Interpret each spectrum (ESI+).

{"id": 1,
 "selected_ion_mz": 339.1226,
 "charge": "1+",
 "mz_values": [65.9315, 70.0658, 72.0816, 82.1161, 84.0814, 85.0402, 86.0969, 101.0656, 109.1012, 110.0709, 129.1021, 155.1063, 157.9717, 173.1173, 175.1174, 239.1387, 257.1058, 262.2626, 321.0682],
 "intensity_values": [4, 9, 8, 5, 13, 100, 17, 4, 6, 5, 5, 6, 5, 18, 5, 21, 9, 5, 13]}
Low-mass fragments fit 173.1173 C9H17O3+, 109.1012 C8H13+, 86.0969 C5H12N+, 85.0402 C3H5N2O+, 84.0814 C5H10N+. Commonly read as 86.0969 (leucine or isoleucine immonium), though other structures fit. Observed at 2.3 min.

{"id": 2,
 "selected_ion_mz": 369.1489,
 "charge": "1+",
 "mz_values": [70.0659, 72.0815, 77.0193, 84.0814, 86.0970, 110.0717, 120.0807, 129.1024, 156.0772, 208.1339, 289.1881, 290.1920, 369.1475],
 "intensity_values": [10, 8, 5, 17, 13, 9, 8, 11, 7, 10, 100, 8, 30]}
Low-mass fragments fit 156.0772 C6H10N3O2+, 129.1024 C6H13N2O+, 120.0807 C8H10N+, 110.0717 C5H8N3+, 86.0970 C5H12N+, 84.0814 C5H10N+. Commonly read as 84.0814 (lysine or pipecolate immonium), though other structures fit. Observed at 2.3 min.

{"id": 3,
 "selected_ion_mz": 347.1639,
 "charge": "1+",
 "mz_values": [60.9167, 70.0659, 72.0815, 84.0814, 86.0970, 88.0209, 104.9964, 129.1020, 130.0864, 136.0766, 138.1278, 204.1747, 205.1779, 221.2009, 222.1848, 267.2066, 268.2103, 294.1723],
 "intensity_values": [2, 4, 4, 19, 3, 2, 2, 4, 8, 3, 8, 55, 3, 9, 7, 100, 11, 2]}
Low-mass fragments fit 138.1278 C9H16N+, 130.0864 C6H12NO2+, 84.0814 C5H10N+. Commonly read as 84.0814 (lysine or pipecolate immonium), though other structures fit. Candidate ion formulas, none certain: C15H27N2O5S+ 0.13. Observed at 2.3 min.

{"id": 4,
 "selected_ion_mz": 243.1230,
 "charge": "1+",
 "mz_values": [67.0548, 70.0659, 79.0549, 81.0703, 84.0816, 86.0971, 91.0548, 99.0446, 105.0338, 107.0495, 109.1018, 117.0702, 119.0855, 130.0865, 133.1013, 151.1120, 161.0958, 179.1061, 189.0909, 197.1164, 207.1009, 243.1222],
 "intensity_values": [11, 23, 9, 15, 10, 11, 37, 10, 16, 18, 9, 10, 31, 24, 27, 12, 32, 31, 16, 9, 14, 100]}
Mass differences fit 3 H2O to 189.0909, C6H10O5 to 81.0703. Low-mass fragments fit 151.1120 C10H15O+, 133.1013 C10H13+, 119.0855 C9H11+, 109.1018 C8H13+, 107.0495 C7H7O+, 99.0446 C5H7O2+, 91.0548 C7H7+, 86.0971 C5H12N+, 81.0703 C6H9+, 79.0549 C6H7+, 67.0548 C5H7+. Commonly read as 91.0548 (benzyl or tropylium), 86.0971 (leucine or isoleucine immonium), though other structures fit. Observed at 2.4 min.

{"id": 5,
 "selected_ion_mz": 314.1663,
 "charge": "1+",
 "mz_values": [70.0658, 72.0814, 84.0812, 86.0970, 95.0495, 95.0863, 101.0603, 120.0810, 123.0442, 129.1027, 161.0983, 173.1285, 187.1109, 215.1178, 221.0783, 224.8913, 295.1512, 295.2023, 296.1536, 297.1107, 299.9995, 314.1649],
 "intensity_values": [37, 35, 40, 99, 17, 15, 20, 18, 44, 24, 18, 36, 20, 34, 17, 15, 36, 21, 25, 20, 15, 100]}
Low-mass fragments fit 173.1285 C8H17N2O2+, 129.1027 C6H13N2O+, 120.0810 C8H10N+, 101.0603 C5H9O2+, 95.0495 C6H7O+, 86.0970 C5H12N+, 84.0812 C5H10N+, 72.0814 C4H10N+. Commonly read as 120.0810 (phenylalanine immonium), 86.0970 (leucine or isoleucine immonium), 84.0812 (lysine or pipecolate immonium), though other structures fit. Observed at 2.4 min.

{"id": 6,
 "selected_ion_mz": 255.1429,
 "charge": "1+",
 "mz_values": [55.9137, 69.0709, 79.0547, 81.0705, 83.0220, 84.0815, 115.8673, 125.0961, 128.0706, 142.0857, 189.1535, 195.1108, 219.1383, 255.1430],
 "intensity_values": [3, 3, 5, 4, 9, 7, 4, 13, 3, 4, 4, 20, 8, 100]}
Low-mass fragments fit 128.0706 C6H10NO2+, 125.0961 C8H13O+, 84.0815 C5H10N+, 81.0705 C6H9+, 79.0547 C6H7+. Commonly read as 84.0815 (lysine or pipecolate immonium), though other structures fit. Observed at 2.4 min.

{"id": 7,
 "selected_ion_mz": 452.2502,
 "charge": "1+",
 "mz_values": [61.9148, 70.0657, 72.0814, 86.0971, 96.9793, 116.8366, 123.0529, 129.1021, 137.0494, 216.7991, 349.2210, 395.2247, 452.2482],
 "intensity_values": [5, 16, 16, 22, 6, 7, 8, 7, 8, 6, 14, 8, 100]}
Low-mass fragments fit 129.1021 C6H13N2O+, 86.0971 C5H12N+, 72.0814 C4H10N+, 70.0657 C4H8N+. Commonly read as 86.0971 (leucine or isoleucine immonium), 70.0657 (proline immonium), though other structures fit. Observed at 2.4 min.

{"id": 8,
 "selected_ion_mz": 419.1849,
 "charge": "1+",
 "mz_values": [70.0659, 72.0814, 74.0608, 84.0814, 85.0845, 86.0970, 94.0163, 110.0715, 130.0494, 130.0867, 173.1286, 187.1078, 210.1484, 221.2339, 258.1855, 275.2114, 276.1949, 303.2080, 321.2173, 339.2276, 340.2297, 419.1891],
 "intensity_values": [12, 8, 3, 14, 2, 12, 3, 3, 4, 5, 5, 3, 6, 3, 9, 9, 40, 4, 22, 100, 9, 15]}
Low-mass fragments fit 130.0867 C6H12NO2+, 86.0970 C5H12N+, 84.0814 C5H10N+, 72.0814 C4H10N+. Observed at 2.5 min.

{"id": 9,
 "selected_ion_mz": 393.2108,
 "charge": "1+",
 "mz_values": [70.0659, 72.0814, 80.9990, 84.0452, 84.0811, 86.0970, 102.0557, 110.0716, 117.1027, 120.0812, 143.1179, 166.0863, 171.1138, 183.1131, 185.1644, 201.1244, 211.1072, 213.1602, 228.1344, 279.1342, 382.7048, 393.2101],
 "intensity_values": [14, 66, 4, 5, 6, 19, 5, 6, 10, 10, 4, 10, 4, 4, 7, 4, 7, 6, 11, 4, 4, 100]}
Tentative composition C17H30N4NaO5+. The call may need more than this one scan. (p = 0.54). Observed at 2.5 min.
Peak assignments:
70.0659: C4H8N+
72.0814: C4H10N+
84.0452: C4H6NO+
84.0811: C5H10N+
86.0970: C5H12N+
102.0557: C4H8NO2+
110.0716: C5H8N3+
117.1027: C5H13N2O+
120.0812: C8H10N+
143.1179: C7H15N2O+
166.0863: C9H12NO2+
171.1138: C8H15N2O2+
183.1131: C9H15N2O2+
185.1644: C10H21N2O+
201.1244: C9H17N2O3+
213.1602: C11H21N2O2+
228.1344: C10H18N3O3+
279.1342: C14H19N2O4+
393.2101: C17H30N4NaO5+ (precursor)

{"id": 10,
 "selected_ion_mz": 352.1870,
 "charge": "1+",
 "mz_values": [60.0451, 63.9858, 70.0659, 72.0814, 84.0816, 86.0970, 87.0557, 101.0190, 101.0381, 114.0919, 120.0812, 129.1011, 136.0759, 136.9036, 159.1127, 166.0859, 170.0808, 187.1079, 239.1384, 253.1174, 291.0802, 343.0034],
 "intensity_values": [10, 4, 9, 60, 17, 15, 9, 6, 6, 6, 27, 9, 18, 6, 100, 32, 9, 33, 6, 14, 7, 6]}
Tentatively Val-Ser-Phe, CC(C)C(N)C(=O)NC(CO)C(=O)NC(Cc1ccccc1)C(=O)O or a related isomer (C17H25N3O5, [M+H]+). (p = 0.68). Observed at 2.5 min.
Peak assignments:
60.0451: C2H6NO+
70.0659: C4H8N+
72.0814: C4H10N+
84.0816: C5H10N+
86.0970: C5H12N+
87.0557: C3H7N2O+
101.0381: C8H5+
114.0919: C6H12NO+
120.0812: C8H10N+
136.0759: C8H10NO+
159.1127: C7H15N2O2+
166.0859: C9H12NO2+
170.0808: C8H12NO3+
187.1079: C8H15N2O3+
Chance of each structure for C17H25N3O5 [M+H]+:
Val-Ser-Phe, CC(C)C(N)C(=O)NC(CO)C(=O)NC(Cc1ccccc1)C(=O)O: 0.68
Ser-Val-Phe, CC(C)C(NC(=O)C(N)CO)C(=O)NC(Cc1ccccc1)C(=O)O: 0.04
something else: 0.28

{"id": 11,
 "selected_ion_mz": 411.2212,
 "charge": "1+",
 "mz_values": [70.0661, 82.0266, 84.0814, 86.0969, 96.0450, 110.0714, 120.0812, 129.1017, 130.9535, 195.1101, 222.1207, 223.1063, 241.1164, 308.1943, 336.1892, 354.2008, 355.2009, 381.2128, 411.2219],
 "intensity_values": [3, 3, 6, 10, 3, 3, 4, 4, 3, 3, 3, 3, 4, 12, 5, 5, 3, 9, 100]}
Tentative composition C17H32N4NaO6+. (p = 0.75). Observed at 2.5 min.
Peak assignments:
70.0661: C4H8N+
82.0266: C2H5NNaO+
84.0814: C5H10N+
86.0969: C5H12N+
96.0450: C5H6NO+
110.0714: C5H8N3+
120.0812: C8H10N+
129.1017: C6H13N2O+
223.1063: C9H16N2NaO3+
241.1164: C9H18N2NaO4+
308.1943: C14H27N3NaO3+
336.1892: C15H27N3NaO4+ (loss of C2H5NO2)
354.2008: C15H29N3NaO5+ (loss of C2H3NO)
381.2128: C16H30N4NaO5+ (loss of CH2O)
411.2219: C17H32N4NaO6+ (precursor)

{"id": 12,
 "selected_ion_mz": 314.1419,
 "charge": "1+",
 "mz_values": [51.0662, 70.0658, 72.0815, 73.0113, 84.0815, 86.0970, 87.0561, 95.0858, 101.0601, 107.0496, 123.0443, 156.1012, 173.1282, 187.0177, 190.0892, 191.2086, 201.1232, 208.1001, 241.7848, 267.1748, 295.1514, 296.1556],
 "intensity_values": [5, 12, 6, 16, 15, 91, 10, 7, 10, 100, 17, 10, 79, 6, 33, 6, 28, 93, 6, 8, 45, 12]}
Likely formula C15H23NO4S ([M+H]+, ion C15H24NO4S+). This scan alone may not settle the call. (p = 0.78). Observed at 2.6 min.
Peak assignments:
70.0658: C4H8N+
72.0815: C4H10N+
73.0113: C3H5S+
84.0815: C5H10N+
86.0970: C5H12N+
95.0858: C7H11+
101.0601: C5H9O2+
107.0496: C7H7O+
123.0443: C7H7O2+
190.0892: C8H16NO2S+
208.1001: C8H18NO3S+

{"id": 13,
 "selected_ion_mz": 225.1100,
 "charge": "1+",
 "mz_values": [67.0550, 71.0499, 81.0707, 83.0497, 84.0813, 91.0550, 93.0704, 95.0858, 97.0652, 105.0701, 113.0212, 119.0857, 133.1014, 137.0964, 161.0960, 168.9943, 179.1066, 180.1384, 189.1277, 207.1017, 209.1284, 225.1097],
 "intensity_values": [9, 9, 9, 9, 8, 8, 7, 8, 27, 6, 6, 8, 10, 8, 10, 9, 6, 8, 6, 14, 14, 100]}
Low-mass fragments fit 97.0652 C6H9O+, 95.0858 C7H11+, 84.0813 C5H10N+, 83.0497 C5H7O+. Commonly read as 84.0813 (lysine or pipecolate immonium), though other structures fit. Observed at 2.6 min.

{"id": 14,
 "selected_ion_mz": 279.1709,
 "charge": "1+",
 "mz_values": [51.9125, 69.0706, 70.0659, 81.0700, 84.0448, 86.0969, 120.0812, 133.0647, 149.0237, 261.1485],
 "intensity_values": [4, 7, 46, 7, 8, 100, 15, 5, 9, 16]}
Likely formula C15H22N2O3 ([M+H]+, ion C15H23N2O3+). Class: Carboxylic acids and derivatives. (p = 0.92). Observed at 2.6 min.
Peak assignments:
69.0706: C5H9+
70.0659: C4H8N+
81.0700: C6H9+
84.0448: C4H6NO+
86.0969: C5H12N+
120.0812: C8H10N+
133.0647: C9H9O+
149.0237: C8H5O3+
Chance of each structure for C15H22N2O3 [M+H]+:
H-Leu-Phe-OH, CC(C)CC(N)C(=O)NC(Cc1ccccc1)C(=O)O: 0.21
H-Ile-Phe, CCC(C)C(N)C(=O)NC(Cc1ccccc1)C(=O)O: 0.07
something else: 0.72

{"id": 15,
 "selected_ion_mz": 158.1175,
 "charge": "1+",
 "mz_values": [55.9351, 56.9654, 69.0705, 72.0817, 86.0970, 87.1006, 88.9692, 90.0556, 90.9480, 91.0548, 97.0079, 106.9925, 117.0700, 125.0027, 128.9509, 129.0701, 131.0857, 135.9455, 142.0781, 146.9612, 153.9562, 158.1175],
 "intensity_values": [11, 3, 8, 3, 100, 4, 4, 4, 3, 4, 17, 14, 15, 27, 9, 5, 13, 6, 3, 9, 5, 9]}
Tentative composition C8H16NO2+. The call may need more than this one scan. (p = 0.84). Observed at 2.6 min.
Peak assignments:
69.0705: C5H9+ (loss of C3H7NO2)
86.0970: C5H12N+ (loss of C3H4O2)
91.0548: C7H7+ (loss of CH9NO2)
158.1175: C8H16NO2+ (precursor)

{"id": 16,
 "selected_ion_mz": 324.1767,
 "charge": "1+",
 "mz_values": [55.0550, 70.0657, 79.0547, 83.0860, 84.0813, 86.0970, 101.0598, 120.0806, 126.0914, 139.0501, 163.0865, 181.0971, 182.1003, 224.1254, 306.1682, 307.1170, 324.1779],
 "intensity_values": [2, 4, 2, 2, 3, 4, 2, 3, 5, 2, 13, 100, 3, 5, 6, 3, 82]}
Candidate ion formulas, none certain: C12H26N3O7+ 0.21. Observed at 2.6 min.

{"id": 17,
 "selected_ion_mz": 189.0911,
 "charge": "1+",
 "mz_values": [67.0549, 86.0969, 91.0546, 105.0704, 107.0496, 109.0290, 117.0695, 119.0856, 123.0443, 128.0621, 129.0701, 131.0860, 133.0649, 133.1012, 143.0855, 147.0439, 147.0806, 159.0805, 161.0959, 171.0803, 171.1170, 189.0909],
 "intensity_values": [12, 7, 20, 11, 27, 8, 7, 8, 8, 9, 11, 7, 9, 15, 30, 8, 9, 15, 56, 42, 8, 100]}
Mass differences fit H2O to 171.0803, CO to 161.0959, CH2O to 159.0805, CH2O2 to 143.0855. Low-mass fragments fit 159.0805 C11H11O+, 143.0855 C11H11+, 133.1012 C10H13+, 131.0860 C10H11+, 129.0701 C10H9+, 123.0443 C7H7O2+, 119.0856 C9H11+, 109.0290 C6H5O2+, 107.0496 C7H7O+, 105.0704 C8H9+, 91.0546 C7H7+, 86.0969 C5H12N+. Commonly read as 91.0546 (benzyl or tropylium), though other structures fit. Observed at 2.6 min.

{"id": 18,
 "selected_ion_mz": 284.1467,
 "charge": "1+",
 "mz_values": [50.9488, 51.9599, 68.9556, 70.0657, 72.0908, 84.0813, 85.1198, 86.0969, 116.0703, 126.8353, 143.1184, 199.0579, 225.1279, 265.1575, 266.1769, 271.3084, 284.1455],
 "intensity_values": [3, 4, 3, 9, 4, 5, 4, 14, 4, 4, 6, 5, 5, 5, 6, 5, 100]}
Low-mass fragments fit 86.0969 C5H12N+, 84.0813 C5H10N+, 70.0657 C4H8N+. Commonly read as 86.0969 (leucine or isoleucine immonium), 84.0813 (lysine or pipecolate immonium), 70.0657 (proline immonium), though other structures fit. Observed at 2.7 min.

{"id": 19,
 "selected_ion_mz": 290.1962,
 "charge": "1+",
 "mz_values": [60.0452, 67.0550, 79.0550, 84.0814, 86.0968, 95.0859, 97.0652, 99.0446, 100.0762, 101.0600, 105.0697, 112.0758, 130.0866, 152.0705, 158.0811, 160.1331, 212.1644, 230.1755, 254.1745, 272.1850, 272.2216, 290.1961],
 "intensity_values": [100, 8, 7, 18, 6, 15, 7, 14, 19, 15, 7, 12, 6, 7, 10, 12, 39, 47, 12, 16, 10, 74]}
Likely formula C14H27NO5 ([M+H]+, ion C14H28NO5+). (p = 0.82). Observed at 2.7 min.
Peak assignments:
60.0452: C2H6NO+
67.0550: C5H7+
79.0550: C6H7+
84.0814: C5H10N+
86.0968: C5H12N+
95.0859: C7H11+
97.0652: C6H9O+
99.0446: C5H7O2+
100.0762: C5H10NO+
101.0600: C5H9O2+
105.0697: C8H9+
112.0758: C6H10NO+
130.0866: C6H12NO2+
152.0705: C8H10NO2+
158.0811: C7H12NO3+
160.1331: C8H18NO2+
212.1644: C12H22NO2+ (loss of C2H6O3)
230.1755: C12H24NO3+ (loss of C2H4O2)
290.1961: C14H28NO5+ (precursor)

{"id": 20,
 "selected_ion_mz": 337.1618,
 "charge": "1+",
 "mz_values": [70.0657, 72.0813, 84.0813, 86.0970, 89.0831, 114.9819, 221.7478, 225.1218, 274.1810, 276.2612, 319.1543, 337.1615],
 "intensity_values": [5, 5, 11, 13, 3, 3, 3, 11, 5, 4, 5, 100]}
Low-mass fragments fit 86.0970 C5H12N+, 84.0813 C5H10N+, 72.0813 C4H10N+, 70.0657 C4H8N+. Commonly read as 86.0970 (leucine or isoleucine immonium), 84.0813 (lysine or pipecolate immonium), 70.0657 (proline immonium), though other structures fit. Observed at 2.7 min.

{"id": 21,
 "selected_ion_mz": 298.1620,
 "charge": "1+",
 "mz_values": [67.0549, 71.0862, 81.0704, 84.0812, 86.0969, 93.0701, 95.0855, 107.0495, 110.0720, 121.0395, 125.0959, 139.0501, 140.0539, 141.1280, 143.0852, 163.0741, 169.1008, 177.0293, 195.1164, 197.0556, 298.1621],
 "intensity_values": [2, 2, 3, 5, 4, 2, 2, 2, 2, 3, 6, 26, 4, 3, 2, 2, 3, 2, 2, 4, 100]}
Low-mass fragments fit 141.1280 C9H17O+, 121.0395 C6H5N2O+, 95.0855 C7H11+, 93.0701 C7H9+, 86.0969 C5H12N+, 84.0812 C5H10N+, 81.0704 C6H9+. Commonly read as 84.0812 (lysine or pipecolate immonium), though other structures fit. Observed at 2.7 min.

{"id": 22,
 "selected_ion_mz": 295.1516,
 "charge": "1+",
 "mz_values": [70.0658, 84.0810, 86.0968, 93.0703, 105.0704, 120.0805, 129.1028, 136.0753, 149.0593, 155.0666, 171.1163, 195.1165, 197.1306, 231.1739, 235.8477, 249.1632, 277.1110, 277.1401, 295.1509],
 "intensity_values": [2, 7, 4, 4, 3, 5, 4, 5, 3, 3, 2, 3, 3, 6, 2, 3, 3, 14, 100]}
Low-mass fragments fit 129.1028 C6H13N2O+, 105.0704 C8H9+, 93.0703 C7H9+, 86.0968 C5H12N+, 84.0810 C5H10N+, 70.0658 C4H8N+. Commonly read as 86.0968 (leucine or isoleucine immonium), 84.0810 (lysine or pipecolate immonium), 70.0658 (proline immonium), though other structures fit. Observed at 2.7 min.

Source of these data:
Organism or sample type: Rattus norvegicus
Acquired on: Q Exactive
Study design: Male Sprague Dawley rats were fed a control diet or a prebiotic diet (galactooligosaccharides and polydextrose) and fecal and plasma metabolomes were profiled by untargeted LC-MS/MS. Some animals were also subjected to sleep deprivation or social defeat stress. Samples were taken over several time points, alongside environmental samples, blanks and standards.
Time: time point 2
Treatment: control diet
Latitude and longitude as deposited: 42.06 N, 87.67 W
Method: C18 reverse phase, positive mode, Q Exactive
Strain: Sprague Dawley
Material: feces
Extract: methanol-water methanol-water (1:1)
Study: ONR Primary - Stool and Plasma
Accession: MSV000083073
